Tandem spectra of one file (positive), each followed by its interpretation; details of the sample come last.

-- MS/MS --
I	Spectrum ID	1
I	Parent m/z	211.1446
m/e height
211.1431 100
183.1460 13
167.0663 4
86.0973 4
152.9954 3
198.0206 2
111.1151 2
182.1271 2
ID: Composition C11H19N2O2+; not identified further. This scan alone may not settle the call. Retention time: 4.7 min.

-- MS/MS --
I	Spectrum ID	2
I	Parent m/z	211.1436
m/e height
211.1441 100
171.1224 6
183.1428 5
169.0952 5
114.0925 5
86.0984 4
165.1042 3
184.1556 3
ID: Composition C11H19N2O2+; not identified further. This scan alone may not settle the call. Retention time: 4.7 min.

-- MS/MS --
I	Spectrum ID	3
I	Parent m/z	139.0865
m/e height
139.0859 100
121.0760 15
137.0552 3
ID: C7H11N2O+; most likely C7H10N2O as [M+H]+. No structure assigned. This scan alone may not settle the call. Estimated probability 0.81. Retention time: 4.8 min.
Annotated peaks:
- 139.0859: precursor
- 121.0760: C7H9N2+ loss of H2O

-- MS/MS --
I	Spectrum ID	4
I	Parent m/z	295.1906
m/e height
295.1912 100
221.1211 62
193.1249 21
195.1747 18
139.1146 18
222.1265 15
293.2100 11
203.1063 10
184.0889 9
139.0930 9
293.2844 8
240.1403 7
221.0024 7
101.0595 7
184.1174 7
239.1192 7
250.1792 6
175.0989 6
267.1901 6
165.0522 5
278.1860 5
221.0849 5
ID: Composition C17H27O4+; not identified further. This scan alone may not settle the call. Retention time: 5.1 min.

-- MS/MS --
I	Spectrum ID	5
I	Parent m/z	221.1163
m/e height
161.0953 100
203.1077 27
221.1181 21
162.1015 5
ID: Composition C13H17O3+; not identified further. This scan alone may not settle the call. Estimated probability 0.98. Retention time: 6.1 min.
Annotated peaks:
- 221.1181: precursor
- 203.1077: C13H15O2+ loss of H2O
- 161.0953: C11H13O+ loss of C2H4O2

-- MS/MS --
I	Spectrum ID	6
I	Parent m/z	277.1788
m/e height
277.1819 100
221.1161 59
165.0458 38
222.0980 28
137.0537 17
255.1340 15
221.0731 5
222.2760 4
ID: Ion formula probably C17H25O3+. This scan alone may not settle the call. Retention time: 5.8 min.

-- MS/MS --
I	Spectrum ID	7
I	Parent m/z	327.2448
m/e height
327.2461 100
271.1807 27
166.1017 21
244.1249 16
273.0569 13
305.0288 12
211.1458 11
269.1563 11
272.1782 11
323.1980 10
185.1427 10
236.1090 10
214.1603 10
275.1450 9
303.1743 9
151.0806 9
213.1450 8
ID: Ion formula probably C21H31N2O+. This scan alone may not settle the call. Retention time: 6.3 min.

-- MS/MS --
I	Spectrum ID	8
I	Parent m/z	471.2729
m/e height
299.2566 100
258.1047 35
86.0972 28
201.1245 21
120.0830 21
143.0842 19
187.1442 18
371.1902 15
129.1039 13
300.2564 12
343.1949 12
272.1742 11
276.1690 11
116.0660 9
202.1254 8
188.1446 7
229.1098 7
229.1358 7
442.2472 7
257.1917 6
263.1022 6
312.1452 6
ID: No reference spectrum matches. Formula: undetermined. By mass alone: 129.1039 C6H13N2O+, 86.0972 C5H12N+. Often a marker: 86.0972 (leucine or isoleucine immonium); isomers are possible. Retention time: 5.5 min.

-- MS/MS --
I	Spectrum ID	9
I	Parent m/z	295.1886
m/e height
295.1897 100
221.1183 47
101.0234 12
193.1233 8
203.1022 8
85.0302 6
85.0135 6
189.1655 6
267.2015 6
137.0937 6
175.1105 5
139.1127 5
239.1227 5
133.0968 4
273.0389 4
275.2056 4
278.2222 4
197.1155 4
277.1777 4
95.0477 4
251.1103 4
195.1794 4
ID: C17H27O4+; most likely C17H26O4 as [M+H]+. No structure assigned. Estimated probability 0.79. Retention time: 5.1 min.
Annotated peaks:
- 295.1897: precursor
- 277.1777: C17H25O3+ loss of H2O
- 221.1183: C13H17O3+ loss of C4H10O
- 197.1155: C11H17O3+ loss of C6H10O
- 193.1233: C12H17O2+
- 189.1655: C14H21+
- 175.1105: C12H15O+
- 139.1127: C9H15O+
- 101.0234: C4H5O3+
- 95.0477: C6H7O+
- 85.0302: C4H5O2+

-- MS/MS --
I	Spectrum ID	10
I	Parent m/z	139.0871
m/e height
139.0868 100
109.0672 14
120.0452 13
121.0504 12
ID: Composition C7H11N2O+; not identified further. This scan alone may not settle the call. Retention time: 5.9 min.

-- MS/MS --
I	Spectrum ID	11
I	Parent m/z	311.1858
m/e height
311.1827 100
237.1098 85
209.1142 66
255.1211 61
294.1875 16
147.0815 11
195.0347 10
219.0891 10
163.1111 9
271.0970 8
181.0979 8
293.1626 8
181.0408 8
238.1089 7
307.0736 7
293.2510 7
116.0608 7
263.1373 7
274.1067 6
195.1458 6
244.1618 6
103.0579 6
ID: Ion formula probably C17H27O5+. This scan alone may not settle the call. Estimated probability 0.77. Retention time: 4.9 min.
Annotated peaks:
- 311.1827: precursor
- 255.1211: C13H19O5+ loss of C4H8
- 237.1098: C13H17O4+ loss of C4H10O
- 163.1111: C11H15O+
- 147.0815: C10H11O+

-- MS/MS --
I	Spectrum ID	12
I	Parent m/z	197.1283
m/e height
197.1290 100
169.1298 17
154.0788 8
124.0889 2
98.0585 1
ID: Ion formula probably C10H17N2O2+. This scan alone may not settle the call. Retention time: 5.9 min.

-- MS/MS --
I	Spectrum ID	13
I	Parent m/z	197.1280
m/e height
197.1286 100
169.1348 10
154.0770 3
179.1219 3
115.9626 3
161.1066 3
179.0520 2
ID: Ion formula probably C10H17N2O2+. Estimated probability 0.74. Retention time: 5.4 min.
Ranked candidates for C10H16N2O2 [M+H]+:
- 0.12 3-propan-2-yl-6-propan-2-ylidenepiperazine-2,5-dione, CC(C)=C1NC(=O)C(C(C)C)NC1=O
- 0.88 other
Annotated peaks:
- 197.1286: precursor
- 169.1348: C9H17N2O+ loss of CO
- 161.1066: C10H13N2+ loss of 2 H2O

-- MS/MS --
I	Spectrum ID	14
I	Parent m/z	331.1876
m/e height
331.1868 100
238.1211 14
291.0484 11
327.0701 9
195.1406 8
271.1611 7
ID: Ion formula probably C18H28NaO4+. This ion alone may not settle the call. Retention time: 5.9 min.

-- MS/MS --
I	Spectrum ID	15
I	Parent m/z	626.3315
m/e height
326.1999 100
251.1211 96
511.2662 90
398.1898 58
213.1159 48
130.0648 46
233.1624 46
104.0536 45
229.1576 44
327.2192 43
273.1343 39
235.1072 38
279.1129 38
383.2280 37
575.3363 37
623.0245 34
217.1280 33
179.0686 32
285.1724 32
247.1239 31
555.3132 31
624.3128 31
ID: C31H44N7O7+; most likely C31H43N7O7 as [M+H]+. No structure assigned. This scan alone may not settle the call. Estimated probability 0.82. Retention time: 4.4 min.
Annotated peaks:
- 555.3132: C30H43N4O6+ loss of CHN3O
- 279.1129: C17H15N2O2+
- 251.1211: C9H19N2O6+
- 247.1239: C17H15N2+
- 235.1072: C12H15N2O3+
- 229.1576: C16H21O+
- 217.1280: C8H17N4O3+
- 130.0648: C9H8N+

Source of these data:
Organism or sample type: Staphylococcus capitis
Acquired on: maXis
Extract: methanol
Medium: Tryptic Soy Broth
Material: bacterial culture supernatant extract
Setting: healthy human skin isolate
Dataset: Staphylococcus healthy skin isolates
Repository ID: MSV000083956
